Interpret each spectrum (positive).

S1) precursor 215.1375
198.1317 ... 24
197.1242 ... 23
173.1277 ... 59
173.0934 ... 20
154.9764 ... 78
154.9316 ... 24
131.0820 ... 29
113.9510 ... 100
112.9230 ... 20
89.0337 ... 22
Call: Neutral losses: C2H2O to 173.1277. No formula scored well. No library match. Eluted at 0.1 min.

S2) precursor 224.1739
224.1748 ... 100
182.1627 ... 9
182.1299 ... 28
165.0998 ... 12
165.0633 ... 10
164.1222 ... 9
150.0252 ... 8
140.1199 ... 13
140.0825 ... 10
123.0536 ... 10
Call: Neutral losses: C2H2O to 182.1627, C3H9N to 165.0998. No formula scored well. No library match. Eluted at 0.2 min.

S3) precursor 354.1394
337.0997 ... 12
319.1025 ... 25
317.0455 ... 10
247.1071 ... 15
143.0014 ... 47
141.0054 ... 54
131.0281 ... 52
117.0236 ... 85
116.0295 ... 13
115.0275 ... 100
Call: Neutral losses: H2O + NH3 to 319.1025. No formula scored well. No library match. Eluted at 0.3 min.

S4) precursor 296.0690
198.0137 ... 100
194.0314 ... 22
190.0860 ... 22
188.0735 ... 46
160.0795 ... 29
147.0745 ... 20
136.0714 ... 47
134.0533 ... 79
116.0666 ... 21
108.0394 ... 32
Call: Ion formula probably C12H14N3O4S+. Eluted at 0.3 min.

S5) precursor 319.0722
319.0724 ... 78 (C17H16ClO4+ (precursor))
302.1045 ... 7
301.1147 ... 4
260.9276 ... 12
236.8847 ... 18
233.0361 ... 100 (C13H10ClO2+ (loss of C4H6O2))
203.0533 ... 17
138.9941 ... 31 (C7H4ClO+ (loss of C10H12O3))
121.0294 ... 10 (C7H5O2+ (loss of C10H11ClO2))
96.9221 ... 14
Call: [M+H]+ of C17H15ClO4; best candidate, uncertain: Fenofibric acid, CC(C)(Oc1ccc(C(=O)c2ccc(Cl)cc2)cc1)C(=O)O. Eluted at 0.4 min.
Structure candidates for C17H15ClO4 [M+H]+, most likely first: 0.69 Fenofibric acid, CC(C)(Oc1ccc(C(=O)c2ccc(Cl)cc2)cc1)C(=O)O | 0.31 none of these

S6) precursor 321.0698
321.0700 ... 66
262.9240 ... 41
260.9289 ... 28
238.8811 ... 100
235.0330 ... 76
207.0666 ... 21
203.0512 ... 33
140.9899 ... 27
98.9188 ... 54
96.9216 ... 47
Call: Likely inorganic or metal-containing ion. Eluted at 0.4 min.

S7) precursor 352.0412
352.0409 ... 74 (C14H14N3O4S2+ (precursor))
270.0013 ... 100
269.8374 ... 12
268.9967 ... 28
187.9985 ... 40
186.9937 ... 45 (C6H5NO4S+•)
141.0124 ... 15 (C5H5N2OS+ (*C(=O)Nc1ncc(C)s1))
115.0328 ... 31 (C4H7N2S+ (*Nc1ncc(C)s1))
112.8962 ... 14
104.9933 ... 31
Call: Likely Meloxicam, Cc1cnc(NC(=O)C2=C(O)c3ccccc3S(=O)(=O)N2C)s1 (C14H13N3O4S2, [M+H]+). Class: Benzothiazines. Eluted at 0.4 min.
Structure candidates for C14H13N3O4S2 [M+H]+, most likely first: 0.86 Meloxicam, Cc1cnc(NC(=O)C2=C(O)c3ccccc3S(=O)(=O)N2C)s1 | 0.14 none of these

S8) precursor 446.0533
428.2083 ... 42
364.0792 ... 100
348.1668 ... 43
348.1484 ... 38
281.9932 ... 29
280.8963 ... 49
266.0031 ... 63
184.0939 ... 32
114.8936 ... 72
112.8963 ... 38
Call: Ion formula probably C20H21BrN3O2S+. Eluted at 0.4 min.

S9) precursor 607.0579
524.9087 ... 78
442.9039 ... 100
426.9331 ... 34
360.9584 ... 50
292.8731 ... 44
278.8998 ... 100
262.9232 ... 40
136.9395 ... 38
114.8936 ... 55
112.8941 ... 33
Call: Likely inorganic or metal-containing ion. Eluted at 0.4 min.

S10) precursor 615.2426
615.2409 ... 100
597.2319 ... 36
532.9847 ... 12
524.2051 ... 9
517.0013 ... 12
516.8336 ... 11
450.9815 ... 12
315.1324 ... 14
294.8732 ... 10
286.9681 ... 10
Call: Ion formula probably C33H35N4O8+. A better scan would help confirm this. Eluted at 0.4 min.

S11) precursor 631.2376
631.2420 ... 100 (C33H35N4O9+ (precursor))
532.8068 ... 11
513.2142 ... 40
466.9472 ... 9
315.1013 ... 11 (C21H15O3+)
302.9451 ... 15
299.1399 ... 57 (C17H19N2O3+)
294.8745 ... 10
292.8774 ... 9
284.9726 ... 9
Call: Ion formula probably C33H35N4O9+. Eluted at 0.4 min.

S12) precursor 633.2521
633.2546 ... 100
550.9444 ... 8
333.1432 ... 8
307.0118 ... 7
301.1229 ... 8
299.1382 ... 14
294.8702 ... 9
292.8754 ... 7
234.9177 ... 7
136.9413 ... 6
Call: Ion formula probably C33H37N4O9+. The call may need more than this one scan. Eluted at 0.4 min.

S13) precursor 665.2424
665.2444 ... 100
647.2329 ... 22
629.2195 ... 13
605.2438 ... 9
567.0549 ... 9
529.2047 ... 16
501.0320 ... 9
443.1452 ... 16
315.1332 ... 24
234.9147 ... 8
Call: Neutral losses: H2O to 647.2329, 2 H2O to 629.2195. No formula scored well. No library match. Eluted at 0.4 min.

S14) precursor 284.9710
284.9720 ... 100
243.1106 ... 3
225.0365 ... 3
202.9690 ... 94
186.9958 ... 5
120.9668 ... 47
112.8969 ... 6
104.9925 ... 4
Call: Likely inorganic or metal-containing ion. Eluted at 0.4 min.

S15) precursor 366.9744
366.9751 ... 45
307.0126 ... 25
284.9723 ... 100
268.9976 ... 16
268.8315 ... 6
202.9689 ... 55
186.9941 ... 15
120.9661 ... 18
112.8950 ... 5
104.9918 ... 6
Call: Likely inorganic or metal-containing ion. Eluted at 0.4 min.

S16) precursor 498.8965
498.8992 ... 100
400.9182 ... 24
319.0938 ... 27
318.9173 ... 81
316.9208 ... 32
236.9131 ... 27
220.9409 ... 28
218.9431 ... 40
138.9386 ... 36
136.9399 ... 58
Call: Likely inorganic or metal-containing ion. Eluted at 0.4 min.

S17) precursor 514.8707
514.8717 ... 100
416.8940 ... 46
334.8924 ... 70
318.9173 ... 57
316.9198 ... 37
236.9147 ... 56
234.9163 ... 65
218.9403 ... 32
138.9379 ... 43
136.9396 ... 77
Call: Likely inorganic or metal-containing ion. Eluted at 0.4 min.

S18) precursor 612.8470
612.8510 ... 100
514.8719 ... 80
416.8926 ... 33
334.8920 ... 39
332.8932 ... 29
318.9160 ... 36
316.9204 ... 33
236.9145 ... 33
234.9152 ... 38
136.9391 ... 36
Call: Likely inorganic or metal-containing ion. Eluted at 0.4 min.

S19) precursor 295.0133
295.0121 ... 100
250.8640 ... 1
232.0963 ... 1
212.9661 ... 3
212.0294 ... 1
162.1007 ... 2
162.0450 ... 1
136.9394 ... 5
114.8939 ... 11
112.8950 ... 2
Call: Likely inorganic or metal-containing ion. Eluted at 0.4 min.

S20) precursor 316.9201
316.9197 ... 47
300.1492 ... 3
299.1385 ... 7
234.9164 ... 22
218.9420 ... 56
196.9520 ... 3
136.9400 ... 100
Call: Reads as salt cluster ion (C4H9O8PNaK2+). Eluted at 0.4 min.

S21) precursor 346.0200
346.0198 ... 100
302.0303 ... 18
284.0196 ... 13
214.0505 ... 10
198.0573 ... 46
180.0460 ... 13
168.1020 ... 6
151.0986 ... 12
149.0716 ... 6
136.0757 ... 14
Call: Likely metal adduct ion. Eluted at 0.4 min.

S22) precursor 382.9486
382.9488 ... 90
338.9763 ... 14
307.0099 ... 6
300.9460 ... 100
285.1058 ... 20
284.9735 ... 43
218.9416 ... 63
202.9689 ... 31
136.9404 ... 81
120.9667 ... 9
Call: Likely inorganic or metal-containing ion. Eluted at 0.4 min.

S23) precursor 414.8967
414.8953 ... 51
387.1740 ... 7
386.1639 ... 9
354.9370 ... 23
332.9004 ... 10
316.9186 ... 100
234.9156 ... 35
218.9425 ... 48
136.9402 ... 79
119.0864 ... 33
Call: Likely inorganic or metal-containing ion. Eluted at 0.5 min.

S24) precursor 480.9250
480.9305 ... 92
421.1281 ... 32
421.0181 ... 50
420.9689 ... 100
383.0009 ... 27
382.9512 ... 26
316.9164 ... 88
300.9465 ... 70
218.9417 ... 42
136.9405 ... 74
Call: Likely inorganic or metal-containing ion. A better scan would help confirm this. Eluted at 0.5 min.

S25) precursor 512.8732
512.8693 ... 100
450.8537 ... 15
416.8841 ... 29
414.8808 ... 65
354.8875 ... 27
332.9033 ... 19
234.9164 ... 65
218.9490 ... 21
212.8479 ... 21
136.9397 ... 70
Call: Likely inorganic or metal-containing ion. A better scan would help confirm this. Eluted at 0.5 min.

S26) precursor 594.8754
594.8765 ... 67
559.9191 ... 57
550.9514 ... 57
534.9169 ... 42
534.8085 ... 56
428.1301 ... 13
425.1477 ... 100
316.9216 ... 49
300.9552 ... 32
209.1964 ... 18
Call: Likely inorganic or metal-containing ion. A better scan would help confirm this. Eluted at 0.5 min.

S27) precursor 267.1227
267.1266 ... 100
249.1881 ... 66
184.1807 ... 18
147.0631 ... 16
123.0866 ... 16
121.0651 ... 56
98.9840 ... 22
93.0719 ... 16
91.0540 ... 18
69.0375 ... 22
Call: Neutral losses: C6H10O4 to 121.0651. Fragments with one fitting formula: 91.0540 C7H7+. No formula scored well. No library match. Eluted at 0.5 min.

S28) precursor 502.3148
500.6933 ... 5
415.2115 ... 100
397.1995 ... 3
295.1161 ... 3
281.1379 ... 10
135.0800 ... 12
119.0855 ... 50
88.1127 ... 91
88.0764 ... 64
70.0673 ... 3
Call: Fragments with one fitting formula: 119.0855 C9H11+, 88.1127 C5H14N+, 88.0764 C4H10NO+. Ranked ion formulas (unconfirmed): C29H44NO6+ 0.34. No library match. Eluted at 0.5 min.

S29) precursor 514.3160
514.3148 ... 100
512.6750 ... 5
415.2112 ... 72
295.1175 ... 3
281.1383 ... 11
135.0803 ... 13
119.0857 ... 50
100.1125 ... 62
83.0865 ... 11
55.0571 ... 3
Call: Fragments with one fitting formula: 119.0857 C9H11+, 100.1125 C6H14N+, 83.0865 C6H11+. Ranked ion formulas (unconfirmed): C30H44NO6+ 0.46. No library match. Eluted at 0.5 min.

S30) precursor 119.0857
119.0860 ... 100 (C9H11+ (precursor))
117.0714 ... 11
115.0544 ... 8
104.0615 ... 11 (C8H8+•)
103.0527 ... 11
91.0547 ... 33 (C7H7+ (loss of C2H4))
79.0530 ... 4
78.0480 ... 7
77.0393 ... 19 (C6H5+ (loss of C3H6))
65.0398 ... 9
Call: Ion formula probably C9H11+. Possibly formed in the source. Eluted at 0.6 min.

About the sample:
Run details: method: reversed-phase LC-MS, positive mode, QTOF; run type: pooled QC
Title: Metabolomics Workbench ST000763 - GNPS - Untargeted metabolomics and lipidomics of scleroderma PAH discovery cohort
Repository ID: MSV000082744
